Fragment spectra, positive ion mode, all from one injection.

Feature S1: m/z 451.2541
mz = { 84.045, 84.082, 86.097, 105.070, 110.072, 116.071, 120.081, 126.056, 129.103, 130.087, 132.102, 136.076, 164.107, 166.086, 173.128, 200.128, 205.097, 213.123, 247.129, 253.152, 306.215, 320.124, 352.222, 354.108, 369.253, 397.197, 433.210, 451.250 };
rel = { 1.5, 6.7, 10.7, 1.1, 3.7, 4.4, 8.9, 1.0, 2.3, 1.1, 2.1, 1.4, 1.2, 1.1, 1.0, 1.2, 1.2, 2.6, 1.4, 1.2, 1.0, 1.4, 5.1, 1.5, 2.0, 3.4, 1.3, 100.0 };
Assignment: Fragments with one fitting formula: 164.107 C10H14NO+, 130.087 C6H12NO2+, 129.103 C6H13N2O+, 126.056 C6H8NO2+, 120.081 C8H10N+, 116.071 C5H10NO2+, 105.070 C8H9+, 86.097 C5H12N+, 84.082 C5H10N+, 84.045 C4H6NO+. It comes off at 3.9 min.

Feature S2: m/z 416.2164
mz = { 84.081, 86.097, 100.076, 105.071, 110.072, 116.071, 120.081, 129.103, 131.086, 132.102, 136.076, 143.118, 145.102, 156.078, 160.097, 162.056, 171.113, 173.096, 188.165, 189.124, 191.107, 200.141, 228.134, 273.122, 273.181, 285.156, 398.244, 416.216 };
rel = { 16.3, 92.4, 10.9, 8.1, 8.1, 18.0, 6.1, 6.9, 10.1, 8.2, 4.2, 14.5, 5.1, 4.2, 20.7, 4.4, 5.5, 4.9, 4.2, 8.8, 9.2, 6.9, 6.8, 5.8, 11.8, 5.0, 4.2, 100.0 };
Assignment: Fragments with one fitting formula: 160.097 C7H14NO3+, 145.102 C11H13+, 132.102 C6H14NO2+, 131.086 C10H11+, 129.103 C6H13N2O+, 120.081 C8H10N+, 116.071 C5H10NO2+, 105.071 C8H9+, 100.076 C5H10NO+, 86.097 C5H12N+, 84.081 C5H10N+. It comes off at 3.9 min.

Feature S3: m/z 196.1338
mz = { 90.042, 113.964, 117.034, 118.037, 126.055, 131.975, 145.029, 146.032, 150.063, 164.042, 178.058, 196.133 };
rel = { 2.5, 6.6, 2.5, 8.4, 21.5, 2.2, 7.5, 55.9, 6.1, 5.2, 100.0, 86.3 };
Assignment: Best ion formula, uncertain: C11H18NO2+. A better scan would help confirm this. Some main peaks are unassigned, so the spectrum may be mixed. It comes off at 4.0 min.

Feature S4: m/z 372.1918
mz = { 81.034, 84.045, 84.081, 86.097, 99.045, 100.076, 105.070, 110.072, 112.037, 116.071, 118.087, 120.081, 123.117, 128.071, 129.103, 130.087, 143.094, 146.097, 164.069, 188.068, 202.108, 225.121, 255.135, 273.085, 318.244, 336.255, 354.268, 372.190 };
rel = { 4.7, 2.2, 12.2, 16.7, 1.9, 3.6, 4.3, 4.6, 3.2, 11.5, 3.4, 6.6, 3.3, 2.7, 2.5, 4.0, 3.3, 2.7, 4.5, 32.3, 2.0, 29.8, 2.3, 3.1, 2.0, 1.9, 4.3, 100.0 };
ann = ["C5H5O+", "C4H6NO+", "C5H10N+", "C5H12N+", "C5H7O2+", "C5H10NO+", "C8H9+", "C5H8N3+", "C3H7NNaO2+", "C5H10NO2+", "C5H12NO2+", "C8H10N+", "C9H15+", "C6H10NO2+", "C6H13N2O+", "C6H12NO2+", "", "C10H12N+", "C7H11NNaO2+", "C9H11NNaO2+ loss of C9H16N2O2", "C9H16NO4+ loss of C9H11N2Na", "C9H18N2NaO3+ loss of C9H9NO", "", "C12H14N2NaO4+ loss of C6H13N", "", "", "", "C18H27N3NaO4+ precursor"]
Assignment: Tentatively Ile-Ala-Phe, CCC(C)C(N)C(=O)NC(C)C(=O)NC(Cc1ccccc1)C(=O)O or a related isomer (C18H27N3O4, [M+Na]+). This ion alone may not settle the call. Estimated probability 0.53. It comes off at 4.1 min.

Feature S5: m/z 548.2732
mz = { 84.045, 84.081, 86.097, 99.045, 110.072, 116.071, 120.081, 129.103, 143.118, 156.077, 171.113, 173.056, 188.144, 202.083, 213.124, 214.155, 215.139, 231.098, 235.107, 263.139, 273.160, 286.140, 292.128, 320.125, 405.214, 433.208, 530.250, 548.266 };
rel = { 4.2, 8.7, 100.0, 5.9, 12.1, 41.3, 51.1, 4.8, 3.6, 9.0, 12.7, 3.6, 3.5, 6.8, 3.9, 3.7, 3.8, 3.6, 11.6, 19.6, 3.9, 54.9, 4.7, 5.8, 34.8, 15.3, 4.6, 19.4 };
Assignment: Fragments with one fitting formula: 156.077 C6H10N3O2+, 120.081 C8H10N+, 116.071 C5H10NO2+, 99.045 C5H7O2+, 86.097 C5H12N+, 84.081 C5H10N+. It comes off at 4.1 min.

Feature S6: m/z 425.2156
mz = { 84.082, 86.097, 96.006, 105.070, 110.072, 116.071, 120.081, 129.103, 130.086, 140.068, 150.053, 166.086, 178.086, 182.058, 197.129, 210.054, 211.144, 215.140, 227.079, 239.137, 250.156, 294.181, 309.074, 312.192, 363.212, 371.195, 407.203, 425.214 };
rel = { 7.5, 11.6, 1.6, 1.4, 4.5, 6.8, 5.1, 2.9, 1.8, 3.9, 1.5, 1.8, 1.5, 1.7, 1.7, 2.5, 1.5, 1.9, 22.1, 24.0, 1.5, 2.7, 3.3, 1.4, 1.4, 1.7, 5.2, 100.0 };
ann = ["C5H10N+", "C5H12N+", "C2H3NNaO2+", "C8H9+", "C5H8N3+", "C5H10NO2+", "C8H10N+", "C6H13N2O+", "C6H12NO2+", "C5H11NNaO2+", "C6H9NNaO2+", "C9H12NO2+", "C10H12NO2+", "C10H9NNaO+", "C10H17N2O2+", "C11H9NNaO2+", "C11H19N2O2+", "C10H19N2O3+", "C11H12N2NaO2+ loss of C10H18N2O2", "C10H20N2NaO3+ loss of C11H10N2O", "C13H20N3O2+ loss of C8H10NNaO2", "C15H24N3O3+ loss of C6H6NNaO", "", "C15H26N3O4+ loss of C6H4NNa", "", "C19H28N2NaO4+ loss of C2H2N2", "", "C21H30N4NaO4+ precursor"]
Assignment: Likely formula C21H30N4O4 ([M+Na]+, ion C21H30N4NaO4+). This ion alone may not settle the call. Estimated probability 0.89. It comes off at 4.1 min.

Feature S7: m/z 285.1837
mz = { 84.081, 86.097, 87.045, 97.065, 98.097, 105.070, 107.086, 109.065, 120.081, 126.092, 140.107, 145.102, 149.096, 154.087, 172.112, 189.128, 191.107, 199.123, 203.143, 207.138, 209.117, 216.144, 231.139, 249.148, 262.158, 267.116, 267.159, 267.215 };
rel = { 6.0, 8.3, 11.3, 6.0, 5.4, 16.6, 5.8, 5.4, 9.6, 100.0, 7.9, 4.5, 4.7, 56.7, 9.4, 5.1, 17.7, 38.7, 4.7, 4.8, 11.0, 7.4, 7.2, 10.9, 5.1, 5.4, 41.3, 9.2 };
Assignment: Fragments with one fitting formula: 120.081 C8H10N+, 109.065 C7H9O+, 107.086 C8H11+, 105.070 C8H9+, 98.097 C6H12N+, 97.065 C6H9O+, 87.045 C4H7O2+, 86.097 C5H12N+, 84.081 C5H10N+. It comes off at 4.3 min.

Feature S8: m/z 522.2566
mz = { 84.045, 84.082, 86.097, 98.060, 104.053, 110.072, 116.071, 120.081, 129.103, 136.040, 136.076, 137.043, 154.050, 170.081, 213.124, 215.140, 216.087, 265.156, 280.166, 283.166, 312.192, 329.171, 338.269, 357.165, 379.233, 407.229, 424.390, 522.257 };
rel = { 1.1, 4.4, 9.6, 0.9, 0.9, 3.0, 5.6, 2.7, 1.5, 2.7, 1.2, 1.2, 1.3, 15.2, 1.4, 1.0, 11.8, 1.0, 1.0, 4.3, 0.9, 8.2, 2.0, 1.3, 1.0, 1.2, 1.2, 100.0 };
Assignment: Fragments with one fitting formula: 136.076 C8H10NO+, 129.103 C6H13N2O+, 120.081 C8H10N+, 116.071 C5H10NO2+, 98.060 C5H8NO+, 86.097 C5H12N+, 84.082 C5H10N+, 84.045 C4H6NO+. It comes off at 4.4 min.

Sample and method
Organism: Mus musculus
MS platform: Q Exactive
Preparation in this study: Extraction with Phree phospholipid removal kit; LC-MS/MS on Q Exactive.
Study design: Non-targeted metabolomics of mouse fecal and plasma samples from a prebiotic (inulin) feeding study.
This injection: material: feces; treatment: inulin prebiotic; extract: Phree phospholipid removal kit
Dataset: Plasma and Fecal Samples
Keywords: metabolomics, plasma
Repository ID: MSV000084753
